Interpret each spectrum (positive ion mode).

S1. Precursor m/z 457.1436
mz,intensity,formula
73.0293,5,C3H5O2+
125.0601,5,C7H9O2+
195.0805,18,
232.0433,7,C12H10NO2S+
248.1076,4,C17H14NO+
282.0946,13,C17H16NOS+
320.1267,5,C20H18NO3+
324.1057,8,C19H18NO2S+
336.1065,8,C20H18NO2S+
352.0997,6,C20H18NO3S+
354.1162,100,C20H20NO3S+
382.1105,21,C21H20NO4S+
457.1447,12,C23H25N2O6S+ precursor
Annotation?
Best ion formula, uncertain: C23H25N2O6S+. Estimated probability 0.51. RT 5.7 min.

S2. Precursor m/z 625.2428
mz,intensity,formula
83.0498,53,C5H7O+
136.0394,76,
151.1120,11,C10H15O+
165.0660,11,
186.0224,30,
193.0610,17,
211.0713,100,
219.1385,13,C14H19O2+
223.0966,15,C12H15O4+
243.0434,75,
247.1323,12,C15H19O3+
261.0542,16,C17H9O3+
265.1448,12,C15H21O4+
365.1958,30,C20H29O6+
Which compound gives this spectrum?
Best ion formula, uncertain: C28H42NaO14+. This scan alone may not settle the call. Estimated probability 0.56. RT 5.6 min.

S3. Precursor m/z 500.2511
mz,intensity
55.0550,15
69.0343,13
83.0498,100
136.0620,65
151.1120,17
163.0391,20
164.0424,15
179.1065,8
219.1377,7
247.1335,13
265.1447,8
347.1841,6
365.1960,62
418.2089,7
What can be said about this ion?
Small ions: 151.1120 C10H15O+, 136.0620 C5H6N5+, 83.0498 C5H7O+, 69.0343 C4H5O+, 55.0550 C4H7+. Possible markers: 136.0620 (protonated adenine). RT 5.6 min.

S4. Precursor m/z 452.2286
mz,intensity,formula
55.0551,7,C4H7+
69.0342,7,C4H5O+
74.0607,8,C3H8NO+
83.0498,38,C5H7O+
102.0555,44,C4H8NO2+
220.1323,6,C13H18NO2+
238.1442,6,C13H20NO3+
306.1706,11,C17H24NO4+
324.1808,39,C17H26NO5+
334.1653,38,C18H24NO5+
352.1754,41,C18H26NO6+
370.1859,7,C18H28NO7+
406.2211,8,C22H32NO6+
452.2282,100,C23H34NO8+ precursor
What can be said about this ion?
Best ion formula, uncertain: C23H34NO8+. Estimated probability 0.76. RT 5.5 min.

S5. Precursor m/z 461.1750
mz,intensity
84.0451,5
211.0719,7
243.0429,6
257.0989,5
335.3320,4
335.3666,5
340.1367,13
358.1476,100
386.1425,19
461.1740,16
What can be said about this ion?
Mass differences fit C2H5NO2 to 386.1425. Small ions: 84.0451 C4H6NO+. RT 5.5 min.

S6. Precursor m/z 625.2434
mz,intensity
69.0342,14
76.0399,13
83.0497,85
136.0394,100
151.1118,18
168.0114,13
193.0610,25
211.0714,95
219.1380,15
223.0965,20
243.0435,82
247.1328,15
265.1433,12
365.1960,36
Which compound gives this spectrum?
Small ions: 83.0497 C5H7O+, 76.0399 C2H6NO2+, 69.0342 C4H5O+. RT 5.6 min.

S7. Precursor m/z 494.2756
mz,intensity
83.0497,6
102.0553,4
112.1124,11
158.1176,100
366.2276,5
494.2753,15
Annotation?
Candidate ion formulas, none certain: C26H40NO8+, score 0.81. If C26H40NO8+: peaks explained: 366.2276 C20H32NO5+, 158.1176 C8H16NO2+, 83.0497 C5H7O+. RT 5.7 min.

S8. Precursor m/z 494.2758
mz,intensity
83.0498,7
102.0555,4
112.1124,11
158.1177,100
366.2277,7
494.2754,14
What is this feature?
Candidate ion formulas, none certain: C26H40NO8+, score 0.79. If C26H40NO8+: main product ions: 366.2277 C20H32NO5+, 158.1177 C8H16NO2+, 83.0498 C5H7O+. RT 5.7 min.

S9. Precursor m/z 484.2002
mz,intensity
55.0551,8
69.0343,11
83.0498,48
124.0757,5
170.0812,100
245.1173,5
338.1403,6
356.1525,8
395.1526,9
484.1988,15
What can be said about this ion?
Candidate ion formulas, none certain: C23H34NO8S+, score 0.77. Top candidate: [M+H]+ of C23H33NO8S. If C23H34NO8S+: assigned ions: 395.1526 C20H27O6S+, 356.1525 C17H26NO5S+, 338.1403 C20H20NO4+, 245.1173 C15H17O3+, 170.0812 C8H12NO3+, 124.0757 C7H10NO+, 83.0498 C5H7O+, 69.0343 C4H5O+, 55.0551 C4H7+. RT 5.6 min.

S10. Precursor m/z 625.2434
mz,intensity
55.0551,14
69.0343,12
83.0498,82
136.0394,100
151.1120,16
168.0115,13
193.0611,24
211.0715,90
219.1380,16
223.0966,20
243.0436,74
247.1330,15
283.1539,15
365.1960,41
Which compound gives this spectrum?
Small ions: 151.1120 C10H15O+, 83.0498 C5H7O+, 69.0343 C4H5O+, 55.0551 C4H7+. RT 5.6 min.

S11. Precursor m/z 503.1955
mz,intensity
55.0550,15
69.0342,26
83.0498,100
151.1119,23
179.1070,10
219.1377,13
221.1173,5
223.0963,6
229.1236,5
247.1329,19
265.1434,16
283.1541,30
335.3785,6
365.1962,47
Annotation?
Small ions: 151.1119 C10H15O+, 83.0498 C5H7O+, 69.0342 C4H5O+, 55.0550 C4H7+. RT 5.7 min.

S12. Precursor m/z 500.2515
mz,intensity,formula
55.0550,15,C4H7+
69.0342,18,C4H5O+
83.0497,100,C5H7O+
136.0619,67,
151.1119,20,C10H15O+
163.0395,6,C9H7O3+
179.1067,8,C11H15O2+
219.1378,11,C14H19O2+
247.1328,15,C15H19O3+
265.1443,8,C15H21O4+
283.1543,6,
365.1959,64,
418.2083,11,
500.2475,49,
Annotation?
Best ion formula, uncertain: C30H34N3O4+. This scan alone may not settle the call. Estimated probability 0.62. RT 5.6 min.

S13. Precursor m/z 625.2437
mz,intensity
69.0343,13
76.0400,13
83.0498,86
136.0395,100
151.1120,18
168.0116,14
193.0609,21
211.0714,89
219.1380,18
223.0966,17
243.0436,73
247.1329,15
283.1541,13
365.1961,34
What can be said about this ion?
Small ions: 151.1120 C10H15O+, 83.0498 C5H7O+, 76.0400 C2H6NO2+, 69.0343 C4H5O+. RT 5.6 min.

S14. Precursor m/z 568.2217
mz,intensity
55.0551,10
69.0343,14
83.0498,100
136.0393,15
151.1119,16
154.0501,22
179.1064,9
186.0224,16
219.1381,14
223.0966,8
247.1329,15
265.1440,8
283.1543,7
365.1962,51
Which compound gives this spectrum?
Candidate ion formulas, none certain: C27H38NO10S+, score 0.55. If C27H38NO10S+: main product ions: 365.1962 C20H29O6+, 283.1543 C15H23O5+, 265.1440 C15H21O4+, 247.1329 C15H19O3+, 223.0966 C12H15O4+, 219.1381 C14H19O2+, 186.0224 C7H8NO3S+, 179.1064 C11H15O2+, 154.0501 C7H8NO3+, 151.1119 C10H15O+, 83.0498 C5H7O+, 69.0343 C4H5O+, 55.0551 C4H7+. RT 5.7 min.

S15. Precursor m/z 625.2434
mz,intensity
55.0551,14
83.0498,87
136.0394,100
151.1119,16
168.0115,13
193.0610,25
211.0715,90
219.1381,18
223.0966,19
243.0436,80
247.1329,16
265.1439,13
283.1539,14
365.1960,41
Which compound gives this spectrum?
Small ions: 151.1119 C10H15O+, 83.0498 C5H7O+, 55.0551 C4H7+. RT 5.7 min.

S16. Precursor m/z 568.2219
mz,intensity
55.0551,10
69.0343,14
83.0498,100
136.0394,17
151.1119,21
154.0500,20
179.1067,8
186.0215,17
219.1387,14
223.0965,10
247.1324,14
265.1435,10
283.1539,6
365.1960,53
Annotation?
Candidate ion formulas, none certain: C27H38NO10S+, score 0.18. Small ions: 154.0500 C7H8NO3+, 151.1119 C10H15O+, 83.0498 C5H7O+, 69.0343 C4H5O+, 55.0551 C4H7+. RT 5.7 min.

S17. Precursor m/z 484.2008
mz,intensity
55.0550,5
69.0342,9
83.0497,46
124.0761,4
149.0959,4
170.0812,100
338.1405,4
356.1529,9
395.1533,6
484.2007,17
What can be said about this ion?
Candidate ion formulas, none certain: C23H34NO8S+, score 0.13. Small ions: 83.0497 C5H7O+, 69.0342 C4H5O+, 55.0550 C4H7+. RT 5.6 min.

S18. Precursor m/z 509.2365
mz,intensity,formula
97.0288,6,C5H5O2+
157.0394,3,
185.1318,7,C14H17+
187.1485,6,C14H19+
213.1278,7,C15H17O+
215.1430,12,C15H19O+
231.1372,4,C15H19O2+
266.2600,3,
289.0518,6,C9H14NaO9+
347.1853,5,C20H27O5+
421.2359,3,
423.2317,4,
465.2458,18,C23H38NaO8+
509.2348,100,C24H38NaO10+ precursor
What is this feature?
Best ion formula, uncertain: C24H38NaO10+. This scan alone may not settle the call. Estimated probability 0.69. RT 5.6 min.

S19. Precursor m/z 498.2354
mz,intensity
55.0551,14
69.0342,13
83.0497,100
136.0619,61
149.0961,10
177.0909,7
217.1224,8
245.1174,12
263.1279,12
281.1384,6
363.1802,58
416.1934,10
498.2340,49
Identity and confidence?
Small ions: 136.0619 C5H6N5+, 83.0497 C5H7O+, 69.0342 C4H5O+, 55.0551 C4H7+. Possible markers: 136.0619 (protonated adenine). RT 5.5 min.

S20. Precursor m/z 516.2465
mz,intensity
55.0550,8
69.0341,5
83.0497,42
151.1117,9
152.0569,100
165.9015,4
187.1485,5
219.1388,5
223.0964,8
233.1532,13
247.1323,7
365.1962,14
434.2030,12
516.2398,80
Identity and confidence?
Small ions: 83.0497 C5H7O+, 69.0341 C4H5O+, 55.0550 C4H7+. RT 5.7 min.

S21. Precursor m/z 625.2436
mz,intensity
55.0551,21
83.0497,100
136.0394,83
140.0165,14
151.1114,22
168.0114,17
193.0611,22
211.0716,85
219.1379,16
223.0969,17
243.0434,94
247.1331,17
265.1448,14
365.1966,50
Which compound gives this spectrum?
Small ions: 83.0497 C5H7O+, 55.0551 C4H7+. RT 5.7 min.

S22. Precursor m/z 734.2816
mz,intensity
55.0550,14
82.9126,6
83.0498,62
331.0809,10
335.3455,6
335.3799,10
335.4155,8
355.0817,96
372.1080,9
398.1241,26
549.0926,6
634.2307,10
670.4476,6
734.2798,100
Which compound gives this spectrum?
Candidate ion formulas, none certain: C39H44NO13+, score 0.49. Small ions: 83.0498 C5H7O+, 55.0550 C4H7+. RT 5.5 min.

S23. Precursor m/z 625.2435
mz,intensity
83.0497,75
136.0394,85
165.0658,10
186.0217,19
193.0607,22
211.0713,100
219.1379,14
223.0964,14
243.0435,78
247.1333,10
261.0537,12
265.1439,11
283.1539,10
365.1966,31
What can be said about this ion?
Small ions: 83.0497 C5H7O+. RT 5.6 min.

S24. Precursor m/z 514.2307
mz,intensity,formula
83.0497,29,C5H7O+
152.0568,100,C5H6N5O+
217.1228,7,C14H17O2+
363.1810,8,
432.1879,7,C20H26N5O6+
514.2293,69,C25H32N5O7+ precursor
What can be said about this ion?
Best ion formula, uncertain: C25H32N5O7+. Estimated probability 0.51. RT 5.6 min.

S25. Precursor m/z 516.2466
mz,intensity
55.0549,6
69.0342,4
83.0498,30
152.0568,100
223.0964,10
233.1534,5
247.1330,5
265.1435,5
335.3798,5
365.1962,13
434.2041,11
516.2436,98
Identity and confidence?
Best ion formula, uncertain: C24H38NO11+. This scan alone may not settle the call. RT 5.7 min.

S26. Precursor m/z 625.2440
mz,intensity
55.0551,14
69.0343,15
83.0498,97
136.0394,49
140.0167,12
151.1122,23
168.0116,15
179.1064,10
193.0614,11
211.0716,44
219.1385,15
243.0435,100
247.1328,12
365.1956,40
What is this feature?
Small ions: 151.1122 C10H15O+, 83.0498 C5H7O+, 69.0343 C4H5O+, 55.0551 C4H7+. RT 5.7 min.

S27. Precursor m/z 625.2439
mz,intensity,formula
55.0551,12,C4H7+
69.0341,16,C4H5O+
83.0497,89,C5H7O+
136.0394,49,
140.0168,18,
151.1120,25,C10H15O+
168.0114,13,
193.0612,10,
211.0714,52,
219.1375,12,C14H19O2+
243.0436,100,
247.1322,13,C15H19O3+
265.1442,14,C15H21O4+
365.1953,60,
What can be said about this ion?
Best ion formula, uncertain: C28H42NaO14+. This scan alone may not settle the call. Estimated probability 0.51. RT 5.7 min.

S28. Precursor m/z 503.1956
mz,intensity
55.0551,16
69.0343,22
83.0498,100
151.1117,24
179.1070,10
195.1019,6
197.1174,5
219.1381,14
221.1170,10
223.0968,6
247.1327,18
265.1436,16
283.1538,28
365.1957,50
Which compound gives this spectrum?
Candidate ion formulas, none certain: C24H31N4O6S+, score 0.09. Small ions: 83.0498 C5H7O+, 69.0343 C4H5O+, 55.0551 C4H7+. RT 5.7 min.

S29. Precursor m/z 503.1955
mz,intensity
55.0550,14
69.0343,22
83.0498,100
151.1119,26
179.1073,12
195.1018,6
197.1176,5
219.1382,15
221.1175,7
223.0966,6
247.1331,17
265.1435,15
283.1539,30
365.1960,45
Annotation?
Candidate ion formulas, none certain: C23H35O10S+, score 0.36. Small ions: 151.1119 C10H15O+, 83.0498 C5H7O+, 69.0343 C4H5O+, 55.0550 C4H7+. RT 5.7 min.

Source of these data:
Species: Ratibida pinnata
Instrument: Orbitrap Fusion
Setting: botanical garden, adult live plants
Material: flower
Study: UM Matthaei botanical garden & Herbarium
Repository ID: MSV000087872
